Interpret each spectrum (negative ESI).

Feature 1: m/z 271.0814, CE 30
59.0123 23 C2H3O2-
71.0122 32 C3H3O2-
85.0282 44 C4H5O2-
93.0330 111 C6H5O-
111.0436 49 C6H7O2-
127.0388 45 C6H7O3-
173.0438 204 C7H9O5- (C5H6O2 lost)
228.2002 26
271.0813 999 C12H15O7- (precursor)
Call: Composition C12H15O7-; not identified further. A better scan would help confirm this. Eluted at 5.9 min.

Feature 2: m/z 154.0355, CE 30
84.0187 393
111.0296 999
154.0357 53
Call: Ion C4H4N5O2-, likely [M-H]- of C4H5N5O2; structure open. A better scan would help confirm this. Eluted at 5.9 min.

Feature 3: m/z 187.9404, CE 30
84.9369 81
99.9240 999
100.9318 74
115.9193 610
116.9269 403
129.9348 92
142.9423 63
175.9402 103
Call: Likely inorganic or metal-containing ion. Eluted at 6.1 min.

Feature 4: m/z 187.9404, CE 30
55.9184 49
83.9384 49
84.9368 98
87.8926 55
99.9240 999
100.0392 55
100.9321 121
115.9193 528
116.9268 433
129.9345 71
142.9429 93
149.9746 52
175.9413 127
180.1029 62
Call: Likely inorganic or metal-containing ion. Eluted at 6.0 min.

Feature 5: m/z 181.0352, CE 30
71.0121 11
83.0234 34 C3H3N2O- (C3H2N2O2 lost)
89.0229 6
96.0187 8
101.0229 8
109.0276 11
110.0345 6
122.0221 9
137.0227 9
138.0292 326 C5H4N3O2- (HNCO lost)
181.0352 999 C6H5N4O3- (precursor)
Call: Tentatively 1-methyluric acid, Cn1c(=O)[nH]c2[nH]c(=O)[nH]c2c1=O (C6H6N4O3, [M-H]-). Class: Imidazopyrimidines. Eluted at 6.1 min.
Ranked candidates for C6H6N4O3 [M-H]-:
  1-methyluric acid, Cn1c(=O)[nH]c2[nH]c(=O)[nH]c2c1=O 0.58
  9-Methyluric acid, Cn1c(=O)[nH]c2c(=O)[nH]c(=O)[nH]c21 0.03
  none of these 0.39

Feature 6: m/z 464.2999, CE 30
74.0231 463 C2H4NO2-
102.9956 8
116.0801 11
201.9637 13
207.8095 8
258.1142 9
464.2997 999 C26H42NO6- (precursor)
Call: Tentative composition C26H42NO6-. Class: Steroids and steroid derivatives. Eluted at 6.0 min.
Ranked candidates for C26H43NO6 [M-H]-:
  CC(CCC(=O)NCC(=O)O)C1CCC2C3CC(O)C4C(O)CCCC4(C)C3CC(O)C12C 0.17
  CC(CCC(=O)NCC(=O)O)C1CCC2C3C(O)CC4CC(O)CCC4(C)C3CC(C)C12O 0.07
  CC(CCC(=O)NCC(=O)O)C1CCC2C3CC(O)C4CC(O)CCC4(C)C3CC(O)C12C 0.06
  glycohyocholic acid, CC(CCC(=O)NCC(=O)O)C1CCC2C3C(O)C(O)C4CC(O)CCC4(C)C3CCC12C 0.06
  CC12CCC3C(CCC4CCC(O)C(O)C43C)C1CCC2C(CO)CCC(=O)NCC(=O)O 0.04
  none of these 0.60

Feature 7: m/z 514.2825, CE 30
57.0134 6
122.9747 8 C2H3O4S-
173.0437 36 C7H9O5-
178.0501 8 C9H8NO3-
337.1194 7
437.8391 7
514.2821 999 C26H44NO7S- (precursor)
Call: Tentative composition C26H44NO7S-. A better scan would help confirm this. Eluted at 5.9 min.
Ranked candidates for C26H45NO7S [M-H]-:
  CC(CCC(=O)NCCS(=O)(=O)O)C1CCC2C3(O)CCC4CC(O)CCC4(C)C3CC(O)C12C 0.11
  Taurocholic acid, CC(CCC(=O)NCCS(=O)(=O)O)C1CCC2C3C(O)CC4CC(O)CCC4(C)C3CC(O)C12C 0.04
  taurohyocholic acid, CC(CCC(=O)NCCS(=O)(=O)O)C1CCC2C3C(O)C(O)C4CC(O)CCC4(C)C3CCC12C 0.03
  none of these 0.82

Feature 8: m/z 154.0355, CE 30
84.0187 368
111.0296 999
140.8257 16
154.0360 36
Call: Tentative composition C4H4N5O2-. Eluted at 6.0 min.
Ranked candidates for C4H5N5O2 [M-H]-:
  2,4-diamino-5-nitroso-1H-pyrimidin-6-one, Nc1nc(N)c(N=O)c(=O)[nH]1 0.33
  none of these 0.67

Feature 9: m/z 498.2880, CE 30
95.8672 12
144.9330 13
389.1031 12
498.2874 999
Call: Tentative composition C26H44NO6S-. Eluted at 5.9 min.

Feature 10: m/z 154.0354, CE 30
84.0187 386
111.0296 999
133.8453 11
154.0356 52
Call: Tentative composition C4H4N5O2-. Eluted at 6.0 min.
Ranked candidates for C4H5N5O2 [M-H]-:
  2,4-diamino-5-nitroso-1H-pyrimidin-6-one, Nc1nc(N)c(N=O)c(=O)[nH]1 0.33
  none of these 0.67

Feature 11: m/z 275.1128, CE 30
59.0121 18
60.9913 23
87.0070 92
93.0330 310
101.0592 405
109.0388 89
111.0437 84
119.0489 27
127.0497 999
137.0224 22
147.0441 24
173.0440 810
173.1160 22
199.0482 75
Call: Formula candidates: C13H15N4O3-, score 0.75. The first would be C13H16N4O3 as [M-H]-. Assuming C13H15N4O3-: fragment formulas: 199.0482 C11H7N2O2-, 173.0440 C8H5N4O-, 127.0497 C5H7N2O2-, 111.0437 C6H7O2-, 109.0388 C5H5N2O-, 101.0592 C5H9O2-, 93.0330 C6H5O-, 87.0070 C3H3O3-. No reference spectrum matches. Eluted at 5.9 min.

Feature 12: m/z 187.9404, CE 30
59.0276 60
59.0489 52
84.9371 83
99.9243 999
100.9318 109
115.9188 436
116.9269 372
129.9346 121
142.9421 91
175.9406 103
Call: Likely inorganic or metal-containing ion. Eluted at 6.1 min.

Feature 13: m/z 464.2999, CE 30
74.0231 471 C2H4NO2-
116.0714 12
116.0819 6
354.2791 6
384.2882 9
420.3109 10
464.2998 999 C26H42NO6- (precursor)
Call: [M-H]- of C26H43NO6; probably glycocholic acid, CC(CCC(=O)NCC(=O)O)C1CCC2C3C(O)CC4CC(O)CCC4(C)C3CC(O)C12C or a near isomer. Class: Steroids and steroid derivatives. Eluted at 6.0 min.
Ranked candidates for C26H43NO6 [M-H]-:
  glycohyocholic acid, CC(CCC(=O)NCC(=O)O)C1CCC2C3C(O)C(O)C4CC(O)CCC4(C)C3CCC12C 0.10
  glycocholic acid, CC(CCC(=O)NCC(=O)O)C1CCC2C3C(O)CC4CC(O)CCC4(C)C3CC(O)C12C 0.07
  CC(CCC(=O)NCC(=O)O)C1CCC2C3(O)CCC4CC(O)CCC4(C)C3CC(O)C12C 0.05
  CC(CCC(=O)NCC(=O)O)C1CCC2C3CC(O)C4CC(O)CCC4(C)C3CC(O)C12C 0.03
  none of these 0.75

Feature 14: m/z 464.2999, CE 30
74.0231 343 C2H4NO2-
94.9792 44
116.0335 19 C4H6NO3-
116.0719 8
116.0802 7
328.2250 8
464.2997 999 C26H42NO6- (precursor)
Call: [M-H]- of C26H43NO6; probably glycocholic acid, CC(CCC(=O)NCC(=O)O)C1CCC2C3C(O)CC4CC(O)CCC4(C)C3CC(O)C12C or a near isomer. Class: Steroids and steroid derivatives. Eluted at 6.1 min.
Ranked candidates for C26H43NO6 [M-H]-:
  glycohyocholic acid, CC(CCC(=O)NCC(=O)O)C1CCC2C3C(O)C(O)C4CC(O)CCC4(C)C3CCC12C 0.12
  glycocholic acid, CC(CCC(=O)NCC(=O)O)C1CCC2C3C(O)CC4CC(O)CCC4(C)C3CC(O)C12C 0.06
  CC(CCC(=O)NCC(=O)O)C1CCC2C3CC(O)C4CC(O)CCC4(C)C3CC(O)C12C 0.06
  CC(CCC(=O)NCC(=O)O)C1CCC2C3(O)CCC4CC(O)CCC4(C)C3CC(O)C12C 0.05
  none of these 0.71

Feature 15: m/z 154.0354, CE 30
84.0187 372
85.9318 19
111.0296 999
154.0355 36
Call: Ion C4H4N5O2-, likely [M-H]- of C4H5N5O2; structure open. A better scan would help confirm this. Eluted at 6.1 min.

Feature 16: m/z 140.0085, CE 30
54.0422 106
75.9129 91
97.0028 999 C3HN2O2- (HNCO lost)
115.9869 80
Call: Ion C4H2N3O3-, likely [M-H]- of C4H3N3O3; structure open. A better scan would help confirm this. Eluted at 6.0 min.

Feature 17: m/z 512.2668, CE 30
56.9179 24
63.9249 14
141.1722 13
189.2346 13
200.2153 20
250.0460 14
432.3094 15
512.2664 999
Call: Tentative composition C26H42NO7S-. Eluted at 6.0 min.

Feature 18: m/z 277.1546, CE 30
91.0534 73 C7H7-
130.0856 419 C6H12NO2-
141.1018 296 C7H13N2O-
165.8261 20
216.1368 27 C14H18NO- (CH3NO2 lost)
239.9637 18
277.1545 999 C15H21N2O3- (precursor)
Call: [M-H]- of C15H22N2O3; a weak lead is H-Phe-Leu-OH, CC(C)CC(NC(=O)C(N)Cc1ccccc1)C(=O)O or something close to it. Class: Carboxylic acids and derivatives. Eluted at 5.9 min.
Ranked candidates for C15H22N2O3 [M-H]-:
  H-Phe-Leu-OH, CC(C)CC(NC(=O)C(N)Cc1ccccc1)C(=O)O 0.18
  Phenylalanylisoleucine, CCC(C)C(NC(=O)C(N)Cc1ccccc1)C(=O)O 0.12
  none of these 0.70

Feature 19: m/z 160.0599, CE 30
68.9358 37
72.0440 179 C3H6NO- (C3H4O3 lost)
76.0261 38
88.0388 562 C3H6NO2- (C3H4O2 lost)
98.0597 45 C5H8NO- (CH2O3 lost)
116.0702 234 C5H10NO2- (CO2 lost)
116.9271 166
160.0601 999 C6H10NO4- (precursor)
Call: Likely 2-(2-hydroxypropanoylamino)propanoic acid, CC(O)C(=O)NC(C)C(=O)O (C6H11NO4, [M-H]-). Class: Carboxylic acids and derivatives. Eluted at 6.0 min.
Ranked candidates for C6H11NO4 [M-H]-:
  2-(2-hydroxypropanoylamino)propanoic acid, CC(O)C(=O)NC(C)C(=O)O 0.72
  none of these 0.28

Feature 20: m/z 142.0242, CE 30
71.0237 717 C2H3N2O- (C2HNO2 lost)
97.0027 999 C3HN2O2- (CH3NO lost)
99.0191 702 C3H3N2O2- (HNCO lost)
Call: Tentative composition C4H4N3O3-. A better scan would help confirm this. Eluted at 6.1 min.

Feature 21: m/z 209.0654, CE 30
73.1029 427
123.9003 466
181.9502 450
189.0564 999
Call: Composition C7H13O7-; not identified further. A better scan would help confirm this. Much of the strong signal is not assigned to this ion. Eluted at 5.9 min.

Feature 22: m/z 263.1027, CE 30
74.0231 75 C2H4NO2- glycinate
96.9585 15
127.0496 144 C5H7N2O2-
128.0338 39
145.0602 999 C5H9N2O3- (piece *NC(CCC(N)=O)C(=O)O)
220.9014 10
238.9605 10
263.1006 85 C13H15N2O4- (precursor)
Call: Likely Phenylacetylglutamine, NC(=O)CCC(NC(=O)Cc1ccccc1)C(=O)O (C13H16N2O4, [M-H]-). Class: Carboxylic acids and derivatives. Eluted at 6.1 min.
Ranked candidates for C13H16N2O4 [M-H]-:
  Phenylacetylglutamine, NC(=O)CCC(NC(=O)Cc1ccccc1)C(=O)O 0.82
  none of these 0.18

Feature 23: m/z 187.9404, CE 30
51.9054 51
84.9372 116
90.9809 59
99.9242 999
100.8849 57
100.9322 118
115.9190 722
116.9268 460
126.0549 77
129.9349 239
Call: Likely inorganic or metal-containing ion. Eluted at 5.9 min.

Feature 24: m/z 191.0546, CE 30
55.9295 11
59.0122 68 C2H3O2- acetate or sugar cross-ring ion
69.9885 9
71.0119 9 C3H3O2-
71.9633 10
85.0279 109 C4H5O2-
87.0071 50 C3H3O3-
93.0331 18 C6H5O- (CH6O5 lost)
102.9474 98
111.0070 83 C5H3O3- (C2H8O3 lost)
127.0388 19 C6H7O3- (CH2O2 + H2O lost)
146.9373 12
162.8917 13
191.0548 999 C7H11O6- (precursor)
Call: Likely Quinic acid, O=C(O)C1(O)CC(O)C(O)C(O)C1 (C7H12O6, [M-H]-). Class: Organooxygen compounds. Eluted at 6.1 min.
Ranked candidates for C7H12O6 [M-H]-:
  Quinic acid, O=C(O)C1(O)CC(O)C(O)C(O)C1 0.86
  none of these 0.14

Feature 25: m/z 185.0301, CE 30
69.0079 36
71.0234 113 C2H3N2O-
72.0074 35
97.0027 999 C3HN2O2- (C2H4N2O2 lost)
99.0183 220 C3H3N2O2- (C2H2N2O2 lost)
114.0292 493 C3H4N3O2- (C2HNO2 lost)
140.0085 305 C4H2N3O3- (CH3NO lost)
142.0241 668 C4H4N3O3- (HNCO lost)
185.0304 21 C5H5N4O4- (precursor)
Call: Tentative composition C5H5N4O4-. Eluted at 6.0 min.

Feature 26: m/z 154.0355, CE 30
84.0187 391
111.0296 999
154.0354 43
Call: Ion C4H4N5O2-, likely [M-H]- of C4H5N5O2; structure open. A better scan would help confirm this. Eluted at 5.9 min.

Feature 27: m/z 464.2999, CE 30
74.0231 392 C2H4NO2-
86.9303 12
116.0728 12
202.0569 18
238.0763 14
267.2305 47 C17H31O2-
402.2968 15
464.2997 999 C26H42NO6- (precursor)
Call: Ion C26H42NO6-, likely [M-H]- of C26H43NO6; structure open. Class: Steroids and steroid derivatives. Eluted at 5.9 min.
Ranked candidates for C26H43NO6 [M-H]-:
  CC(CCC(=O)NCC(=O)O)C1CCC2C3CC(O)C4C(O)CCCC4(C)C3CC(O)C12C 0.05
  CC(CCC(=O)NCC(=O)O)C1CCC2C3CC(O)C4CC(O)CCC4(C)C3CC(O)C12C 0.05
  glycohyocholic acid, CC(CCC(=O)NCC(=O)O)C1CCC2C3C(O)C(O)C4CC(O)CCC4(C)C3CCC12C 0.04
  CC(CCC(=O)NCC(=O)O)C1CCC2C3C(O)CC4CC(O)CCC4(C)C3CC(C)C12O 0.04
  none of these 0.82

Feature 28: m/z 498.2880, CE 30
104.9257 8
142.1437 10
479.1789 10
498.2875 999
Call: Tentative composition C26H44NO6S-. Eluted at 5.9 min.

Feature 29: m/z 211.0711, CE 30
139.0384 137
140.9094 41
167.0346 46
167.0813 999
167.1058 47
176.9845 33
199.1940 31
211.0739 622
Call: Neutral losses: CO2 to 167.0813. No formula scored well. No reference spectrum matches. Eluted at 5.9 min.

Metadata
Source: Homo sapiens
MS platform: Thermo Q Exactive Plus Orbitrap
Preparation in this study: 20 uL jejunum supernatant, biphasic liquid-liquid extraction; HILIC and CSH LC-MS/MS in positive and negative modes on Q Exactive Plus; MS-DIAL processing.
Material: jejunum lumen supernatant
Method: HILIC, negative mode
Time: time point 13
Sample: factor: Time point 13
Title: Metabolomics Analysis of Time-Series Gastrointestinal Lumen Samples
